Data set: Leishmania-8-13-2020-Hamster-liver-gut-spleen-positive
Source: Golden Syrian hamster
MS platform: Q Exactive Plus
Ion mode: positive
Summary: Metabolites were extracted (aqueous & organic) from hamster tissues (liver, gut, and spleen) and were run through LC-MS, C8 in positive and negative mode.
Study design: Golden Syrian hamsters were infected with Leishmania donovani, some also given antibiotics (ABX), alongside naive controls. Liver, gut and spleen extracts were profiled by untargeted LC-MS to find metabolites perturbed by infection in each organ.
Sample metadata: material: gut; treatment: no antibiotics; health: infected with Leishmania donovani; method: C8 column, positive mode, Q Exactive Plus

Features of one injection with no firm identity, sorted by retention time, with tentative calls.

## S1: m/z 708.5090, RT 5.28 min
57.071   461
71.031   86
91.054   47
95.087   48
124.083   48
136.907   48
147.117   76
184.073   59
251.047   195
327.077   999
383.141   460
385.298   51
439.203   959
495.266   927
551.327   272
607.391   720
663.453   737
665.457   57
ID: Neutral losses: C2H7N to 663.453. Small ions: 147.117 C11H15+, 57.071 C4H9+. Ranked ion formulas (unconfirmed): C44H71NO4P+, score 0.09. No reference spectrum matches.

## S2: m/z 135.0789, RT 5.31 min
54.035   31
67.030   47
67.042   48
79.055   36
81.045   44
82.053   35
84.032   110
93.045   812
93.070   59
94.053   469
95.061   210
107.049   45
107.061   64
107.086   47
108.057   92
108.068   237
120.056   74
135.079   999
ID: Neutral losses: HCN to 108.068. Small ions: 120.056 C6H6N3+, 107.061 C6H7N2+, 95.061 C5H7N2+, 93.070 C7H9+, 93.045 C5H5N2+, 81.045 C4H5N2+, 67.030 C3H3N2+. Formula: undetermined. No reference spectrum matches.

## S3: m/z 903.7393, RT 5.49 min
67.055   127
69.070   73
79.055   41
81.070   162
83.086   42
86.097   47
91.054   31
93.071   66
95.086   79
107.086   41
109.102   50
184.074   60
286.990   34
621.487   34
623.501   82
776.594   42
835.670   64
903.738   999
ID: Small ions: 109.102 C8H13+, 107.086 C8H11+, 95.086 C7H11+, 93.071 C7H9+, 91.054 C7H7+, 86.097 C5H12N+, 83.086 C6H11+, 81.070 C6H9+, 79.055 C6H7+, 69.070 C5H9+, 67.055 C5H7+. Often a marker: 91.054 (benzyl or tropylium); isomers are possible. Formula: undetermined. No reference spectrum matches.

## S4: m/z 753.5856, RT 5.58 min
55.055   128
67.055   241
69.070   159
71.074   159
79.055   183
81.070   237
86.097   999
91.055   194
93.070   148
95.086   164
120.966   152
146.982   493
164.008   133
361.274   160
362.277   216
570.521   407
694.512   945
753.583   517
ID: Small ions: 95.086 C7H11+, 93.070 C7H9+, 91.055 C7H7+, 86.097 C5H12N+, 81.070 C6H9+, 79.055 C6H7+, 69.070 C5H9+, 67.055 C5H7+, 55.055 C4H7+. Often a marker: 91.055 (benzyl or tropylium); isomers are possible. Formula: undetermined. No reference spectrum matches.

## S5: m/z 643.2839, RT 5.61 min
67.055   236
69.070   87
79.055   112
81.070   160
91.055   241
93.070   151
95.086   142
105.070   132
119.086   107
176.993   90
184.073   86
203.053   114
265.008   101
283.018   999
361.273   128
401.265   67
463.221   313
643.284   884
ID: Ion C29H49NaO12P+, likely [M+Na]+ of C29H49O12P; structure open. Likely class: Glycerophospholipids.
Annotated peaks: 67.055: C5H7+; 69.070: C5H9+; 79.055: C6H7+; 81.070: C6H9+; 91.055: C7H7+; 93.070: C7H9+; 95.086: C7H11+; 105.070: C8H9+; 119.086: C9H11+; 176.993: C3H7NaO5P+; 203.053: C6H12NaO6+; 283.018: C6H13NaO9P+; 361.273: C21H38NaO3+; 643.284: C29H49NaO12P+ (precursor)

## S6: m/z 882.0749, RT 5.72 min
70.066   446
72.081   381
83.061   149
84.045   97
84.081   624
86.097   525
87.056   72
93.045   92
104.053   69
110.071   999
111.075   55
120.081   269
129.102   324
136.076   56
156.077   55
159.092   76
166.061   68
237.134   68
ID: Small ions: 159.092 C10H11N2+, 156.077 C6H10N3O2+, 120.081 C8H10N+, 110.071 C5H8N3+, 93.045 C5H5N2+, 87.056 C3H7N2O+, 86.097 C5H12N+, 84.081 C5H10N+, 84.045 C4H6NO+, 83.061 C4H7N2+, 72.081 C4H10N+, 70.066 C4H8N+. Often a marker: 120.081 (phenylalanine immonium), 110.071 (histidine immonium), 86.097 (leucine or isoleucine immonium); isomers are possible. Formula: undetermined. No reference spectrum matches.

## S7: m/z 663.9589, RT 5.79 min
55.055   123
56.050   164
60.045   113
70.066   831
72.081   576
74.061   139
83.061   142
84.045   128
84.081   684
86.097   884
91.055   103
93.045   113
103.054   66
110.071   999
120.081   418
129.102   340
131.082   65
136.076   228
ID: Small ions: 131.082 C5H11N2O2+, 120.081 C8H10N+, 110.071 C5H8N3+, 103.054 C8H7+, 93.045 C5H5N2+, 91.055 C7H7+, 86.097 C5H12N+, 84.081 C5H10N+, 84.045 C4H6NO+, 83.061 C4H7N2+, 74.061 C3H8NO+, 72.081 C4H10N+, 70.066 C4H8N+, 60.045 C2H6NO+, 56.050 C3H6N+, 55.055 C4H7+. Often a marker: 120.081 (phenylalanine immonium), 110.071 (histidine immonium), 84.081 (lysine or pipecolate immonium); isomers are possible. Formula: undetermined. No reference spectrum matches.

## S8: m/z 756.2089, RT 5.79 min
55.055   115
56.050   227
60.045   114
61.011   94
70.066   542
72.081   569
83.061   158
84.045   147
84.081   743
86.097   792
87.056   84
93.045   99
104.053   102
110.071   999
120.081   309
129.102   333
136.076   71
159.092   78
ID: Small ions: 159.092 C10H11N2+, 120.081 C8H10N+, 110.071 C5H8N3+, 93.045 C5H5N2+, 87.056 C3H7N2O+, 86.097 C5H12N+, 84.081 C5H10N+, 84.045 C4H6NO+, 83.061 C4H7N2+, 72.081 C4H10N+, 70.066 C4H8N+, 60.045 C2H6NO+, 56.050 C3H6N+, 55.055 C4H7+. Often a marker: 120.081 (phenylalanine immonium), 110.071 (histidine immonium), 86.097 (leucine or isoleucine immonium); isomers are possible. Formula: undetermined. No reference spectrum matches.

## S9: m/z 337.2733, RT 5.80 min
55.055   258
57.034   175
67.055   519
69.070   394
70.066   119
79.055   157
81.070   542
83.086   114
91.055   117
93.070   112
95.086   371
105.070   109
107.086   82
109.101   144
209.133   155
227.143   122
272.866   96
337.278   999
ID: Small ions: 109.101 C8H13+, 107.086 C8H11+, 105.070 C8H9+, 95.086 C7H11+, 93.070 C7H9+, 91.055 C7H7+, 83.086 C6H11+, 81.070 C6H9+, 79.055 C6H7+, 70.066 C4H8N+, 69.070 C5H9+, 67.055 C5H7+, 57.034 C3H5O+, 55.055 C4H7+. Often a marker: 91.055 (benzyl or tropylium), 70.066 (proline immonium); isomers are possible. Formula: undetermined. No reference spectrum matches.

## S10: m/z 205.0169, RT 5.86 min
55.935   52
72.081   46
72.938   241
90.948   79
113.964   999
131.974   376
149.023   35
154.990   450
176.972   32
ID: Likely inorganic or metal-containing ion.

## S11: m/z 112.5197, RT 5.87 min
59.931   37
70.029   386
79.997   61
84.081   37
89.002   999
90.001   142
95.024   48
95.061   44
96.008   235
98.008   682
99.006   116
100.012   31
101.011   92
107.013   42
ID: Formula: undetermined. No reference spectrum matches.

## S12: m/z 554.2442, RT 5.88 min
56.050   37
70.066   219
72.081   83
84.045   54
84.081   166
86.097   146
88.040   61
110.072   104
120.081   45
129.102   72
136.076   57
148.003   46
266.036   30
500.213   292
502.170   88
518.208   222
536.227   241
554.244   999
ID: Small ions: 136.076 C8H10NO+, 120.081 C8H10N+, 88.040 C3H6NO2+, 86.097 C5H12N+, 84.081 C5H10N+, 84.045 C4H6NO+, 72.081 C4H10N+, 70.066 C4H8N+, 56.050 C3H6N+. Often a marker: 136.076 (tyrosine immonium), 120.081 (phenylalanine immonium), 84.081 (lysine or pipecolate immonium); isomers are possible. Formula: undetermined. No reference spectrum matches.

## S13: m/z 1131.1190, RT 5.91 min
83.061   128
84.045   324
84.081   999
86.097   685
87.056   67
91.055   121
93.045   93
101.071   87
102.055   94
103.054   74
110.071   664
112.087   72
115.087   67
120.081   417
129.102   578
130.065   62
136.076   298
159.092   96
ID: Small ions: 159.092 C10H11N2+, 130.065 C9H8N+, 120.081 C8H10N+, 115.087 C5H11N2O+, 112.087 C5H10N3+, 110.071 C5H8N3+, 103.054 C8H7+, 102.055 C4H8NO2+, 101.071 C4H9N2O+, 93.045 C5H5N2+, 91.055 C7H7+, 87.056 C3H7N2O+, 86.097 C5H12N+, 84.081 C5H10N+, 84.045 C4H6NO+, 83.061 C4H7N2+. Often a marker: 120.081 (phenylalanine immonium), 110.071 (histidine immonium), 86.097 (leucine or isoleucine immonium); isomers are possible. Formula: undetermined. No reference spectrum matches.

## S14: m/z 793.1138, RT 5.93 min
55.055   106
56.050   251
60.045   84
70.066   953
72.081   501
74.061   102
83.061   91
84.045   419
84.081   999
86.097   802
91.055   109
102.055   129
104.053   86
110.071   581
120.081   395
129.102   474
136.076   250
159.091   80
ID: Small ions: 159.091 C10H11N2+, 120.081 C8H10N+, 110.071 C5H8N3+, 102.055 C4H8NO2+, 91.055 C7H7+, 86.097 C5H12N+, 84.081 C5H10N+, 84.045 C4H6NO+, 83.061 C4H7N2+, 74.061 C3H8NO+, 72.081 C4H10N+, 70.066 C4H8N+, 60.045 C2H6NO+, 56.050 C3H6N+, 55.055 C4H7+. Often a marker: 120.081 (phenylalanine immonium), 110.071 (histidine immonium), 86.097 (leucine or isoleucine immonium); isomers are possible. Formula: undetermined. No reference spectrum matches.

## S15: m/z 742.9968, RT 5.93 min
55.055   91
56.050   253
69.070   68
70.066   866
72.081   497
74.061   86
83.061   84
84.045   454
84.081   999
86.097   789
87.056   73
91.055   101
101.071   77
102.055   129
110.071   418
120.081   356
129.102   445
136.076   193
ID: Small ions: 120.081 C8H10N+, 110.071 C5H8N3+, 102.055 C4H8NO2+, 101.071 C4H9N2O+, 91.055 C7H7+, 87.056 C3H7N2O+, 86.097 C5H12N+, 84.081 C5H10N+, 84.045 C4H6NO+, 83.061 C4H7N2+, 74.061 C3H8NO+, 72.081 C4H10N+, 70.066 C4H8N+, 69.070 C5H9+, 56.050 C3H6N+, 55.055 C4H7+. Often a marker: 120.081 (phenylalanine immonium), 110.071 (histidine immonium), 86.097 (leucine or isoleucine immonium); isomers are possible. Formula: undetermined. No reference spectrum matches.

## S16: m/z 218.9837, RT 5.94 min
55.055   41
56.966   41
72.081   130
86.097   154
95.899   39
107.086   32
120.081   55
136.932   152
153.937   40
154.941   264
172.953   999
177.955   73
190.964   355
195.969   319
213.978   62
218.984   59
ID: Likely inorganic or metal-containing ion.

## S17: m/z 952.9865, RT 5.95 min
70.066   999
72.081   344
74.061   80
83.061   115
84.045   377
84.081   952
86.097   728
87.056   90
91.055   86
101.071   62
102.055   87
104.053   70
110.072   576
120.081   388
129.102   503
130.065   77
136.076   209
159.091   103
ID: Small ions: 130.065 C9H8N+, 120.081 C8H10N+, 110.072 C5H8N3+, 102.055 C4H8NO2+, 101.071 C4H9N2O+, 91.055 C7H7+, 87.056 C3H7N2O+, 86.097 C5H12N+, 84.081 C5H10N+, 84.045 C4H6NO+, 83.061 C4H7N2+, 74.061 C3H8NO+, 72.081 C4H10N+, 70.066 C4H8N+. Often a marker: 120.081 (phenylalanine immonium), 110.072 (histidine immonium), 86.097 (leucine or isoleucine immonium); isomers are possible. Formula: undetermined. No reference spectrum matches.

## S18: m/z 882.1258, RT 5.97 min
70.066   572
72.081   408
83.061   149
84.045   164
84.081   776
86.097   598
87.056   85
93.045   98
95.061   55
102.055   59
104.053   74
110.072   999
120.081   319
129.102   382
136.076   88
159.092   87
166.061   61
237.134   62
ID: Small ions: 159.092 C10H11N2+, 120.081 C8H10N+, 110.072 C5H8N3+, 102.055 C4H8NO2+, 95.061 C5H7N2+, 93.045 C5H5N2+, 87.056 C3H7N2O+, 86.097 C5H12N+, 84.081 C5H10N+, 84.045 C4H6NO+, 83.061 C4H7N2+, 72.081 C4H10N+, 70.066 C4H8N+. Often a marker: 120.081 (phenylalanine immonium), 110.072 (histidine immonium), 86.097 (leucine or isoleucine immonium); isomers are possible. Formula: undetermined. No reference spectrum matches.

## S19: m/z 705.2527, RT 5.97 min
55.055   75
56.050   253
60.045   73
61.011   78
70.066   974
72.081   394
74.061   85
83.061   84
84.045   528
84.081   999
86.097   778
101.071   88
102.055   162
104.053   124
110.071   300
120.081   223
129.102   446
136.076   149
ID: Small ions: 120.081 C8H10N+, 110.071 C5H8N3+, 102.055 C4H8NO2+, 101.071 C4H9N2O+, 86.097 C5H12N+, 84.081 C5H10N+, 84.045 C4H6NO+, 83.061 C4H7N2+, 74.061 C3H8NO+, 72.081 C4H10N+, 70.066 C4H8N+, 60.045 C2H6NO+, 56.050 C3H6N+, 55.055 C4H7+. Often a marker: 120.081 (phenylalanine immonium), 110.071 (histidine immonium), 84.081 (lysine or pipecolate immonium); isomers are possible. Formula: undetermined. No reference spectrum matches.

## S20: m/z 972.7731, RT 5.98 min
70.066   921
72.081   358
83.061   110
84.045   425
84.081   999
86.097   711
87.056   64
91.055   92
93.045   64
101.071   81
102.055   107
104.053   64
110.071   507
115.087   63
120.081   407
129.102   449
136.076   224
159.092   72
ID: Small ions: 159.092 C10H11N2+, 120.081 C8H10N+, 115.087 C5H11N2O+, 110.071 C5H8N3+, 102.055 C4H8NO2+, 101.071 C4H9N2O+, 93.045 C5H5N2+, 91.055 C7H7+, 87.056 C3H7N2O+, 86.097 C5H12N+, 84.081 C5H10N+, 84.045 C4H6NO+, 83.061 C4H7N2+, 72.081 C4H10N+, 70.066 C4H8N+. Often a marker: 120.081 (phenylalanine immonium), 110.071 (histidine immonium), 86.097 (leucine or isoleucine immonium); isomers are possible. Formula: undetermined. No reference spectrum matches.

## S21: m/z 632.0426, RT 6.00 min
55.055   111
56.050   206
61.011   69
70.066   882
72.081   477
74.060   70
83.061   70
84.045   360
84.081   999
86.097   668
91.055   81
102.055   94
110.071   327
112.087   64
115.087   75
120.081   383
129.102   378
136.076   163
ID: Small ions: 120.081 C8H10N+, 115.087 C5H11N2O+, 112.087 C5H10N3+, 110.071 C5H8N3+, 102.055 C4H8NO2+, 91.055 C7H7+, 86.097 C5H12N+, 84.081 C5H10N+, 84.045 C4H6NO+, 83.061 C4H7N2+, 74.060 C3H8NO+, 72.081 C4H10N+, 70.066 C4H8N+, 56.050 C3H6N+, 55.055 C4H7+. Often a marker: 120.081 (phenylalanine immonium), 110.071 (histidine immonium), 86.097 (leucine or isoleucine immonium); isomers are possible. Formula: undetermined. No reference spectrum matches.

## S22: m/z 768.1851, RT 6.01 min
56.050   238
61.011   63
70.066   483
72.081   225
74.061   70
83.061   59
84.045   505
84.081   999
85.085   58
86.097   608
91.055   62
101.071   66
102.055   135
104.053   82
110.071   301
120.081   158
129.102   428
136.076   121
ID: Small ions: 120.081 C8H10N+, 110.071 C5H8N3+, 102.055 C4H8NO2+, 101.071 C4H9N2O+, 91.055 C7H7+, 86.097 C5H12N+, 84.081 C5H10N+, 84.045 C4H6NO+, 83.061 C4H7N2+, 74.061 C3H8NO+, 72.081 C4H10N+, 70.066 C4H8N+, 56.050 C3H6N+. Often a marker: 120.081 (phenylalanine immonium), 110.071 (histidine immonium), 86.097 (leucine or isoleucine immonium); isomers are possible. Formula: undetermined. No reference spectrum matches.

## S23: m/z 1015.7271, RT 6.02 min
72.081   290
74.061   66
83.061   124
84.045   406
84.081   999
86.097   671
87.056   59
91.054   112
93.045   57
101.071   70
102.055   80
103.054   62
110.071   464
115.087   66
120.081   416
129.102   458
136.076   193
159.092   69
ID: Small ions: 159.092 C10H11N2+, 120.081 C8H10N+, 115.087 C5H11N2O+, 110.071 C5H8N3+, 103.054 C8H7+, 102.055 C4H8NO2+, 101.071 C4H9N2O+, 93.045 C5H5N2+, 91.054 C7H7+, 87.056 C3H7N2O+, 86.097 C5H12N+, 84.081 C5H10N+, 84.045 C4H6NO+, 83.061 C4H7N2+, 74.061 C3H8NO+, 72.081 C4H10N+. Often a marker: 120.081 (phenylalanine immonium), 110.071 (histidine immonium), 86.097 (leucine or isoleucine immonium); isomers are possible. Formula: undetermined. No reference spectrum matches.

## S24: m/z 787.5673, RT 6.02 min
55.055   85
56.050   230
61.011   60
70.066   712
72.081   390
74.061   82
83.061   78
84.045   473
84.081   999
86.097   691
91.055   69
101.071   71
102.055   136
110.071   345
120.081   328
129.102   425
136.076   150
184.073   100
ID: Small ions: 120.081 C8H10N+, 110.071 C5H8N3+, 102.055 C4H8NO2+, 101.071 C4H9N2O+, 91.055 C7H7+, 86.097 C5H12N+, 84.081 C5H10N+, 84.045 C4H6NO+, 83.061 C4H7N2+, 74.061 C3H8NO+, 72.081 C4H10N+, 70.066 C4H8N+, 56.050 C3H6N+, 55.055 C4H7+. Often a marker: 120.081 (phenylalanine immonium), 110.071 (histidine immonium), 84.081 (lysine or pipecolate immonium); isomers are possible. Formula: undetermined. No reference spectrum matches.

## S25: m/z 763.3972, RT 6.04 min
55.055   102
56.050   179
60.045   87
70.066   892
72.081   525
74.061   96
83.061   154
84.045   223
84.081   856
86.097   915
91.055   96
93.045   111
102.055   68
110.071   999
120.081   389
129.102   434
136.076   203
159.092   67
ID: Small ions: 159.092 C10H11N2+, 136.076 C8H10NO+, 120.081 C8H10N+, 110.071 C5H8N3+, 102.055 C4H8NO2+, 93.045 C5H5N2+, 91.055 C7H7+, 86.097 C5H12N+, 84.081 C5H10N+, 84.045 C4H6NO+, 83.061 C4H7N2+, 74.061 C3H8NO+, 72.081 C4H10N+, 70.066 C4H8N+, 60.045 C2H6NO+, 56.050 C3H6N+, 55.055 C4H7+. Often a marker: 136.076 (tyrosine immonium), 120.081 (phenylalanine immonium), 110.071 (histidine immonium); isomers are possible. Formula: undetermined. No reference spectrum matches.
